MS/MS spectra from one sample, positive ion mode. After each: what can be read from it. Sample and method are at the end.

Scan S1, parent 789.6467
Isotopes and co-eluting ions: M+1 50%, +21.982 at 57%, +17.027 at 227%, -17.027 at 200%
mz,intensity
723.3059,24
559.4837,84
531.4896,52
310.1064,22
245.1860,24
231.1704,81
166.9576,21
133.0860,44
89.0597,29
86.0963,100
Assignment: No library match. Formula: undetermined. Low-mass fragments fit 89.0597 C4H9O2+, 86.0963 C5H12N+. Commonly read as 89.0597 (polyethylene glycol unit), 86.0963 (leucine or isoleucine immonium), though other structures fit. Retention 7.3 min. Collision energy 35.

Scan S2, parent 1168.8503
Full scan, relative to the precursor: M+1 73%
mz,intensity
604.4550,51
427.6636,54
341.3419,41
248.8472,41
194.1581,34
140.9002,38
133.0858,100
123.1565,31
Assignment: Ion formula probably C58H122NO21+. Much of the strong signal is not assigned to this ion. Retention 7.4 min. Collision energy 35.

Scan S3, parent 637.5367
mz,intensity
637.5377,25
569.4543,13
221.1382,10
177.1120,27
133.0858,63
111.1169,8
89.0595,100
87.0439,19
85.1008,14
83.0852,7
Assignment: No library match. Formula candidates: C34H73N2O8+, score 0.27. Low-mass fragments fit 111.1169 C8H15+, 89.0595 C4H9O2+, 87.0439 C4H7O2+, 85.1008 C6H13+, 83.0852 C6H11+. Commonly read as 89.0595 (polyethylene glycol unit), though other structures fit. The spectrum may be mixed. Retention 7.2 min. Collision energy 35.

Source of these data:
Source: Homo sapiens
Acquired on: Obitrap ID-X Tribrid
Method: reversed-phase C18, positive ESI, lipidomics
Decomposition stage: Skeletonised
Time: 834 days post-mortem
Material: tibial bone
Clinical group: deceased body donor
Title: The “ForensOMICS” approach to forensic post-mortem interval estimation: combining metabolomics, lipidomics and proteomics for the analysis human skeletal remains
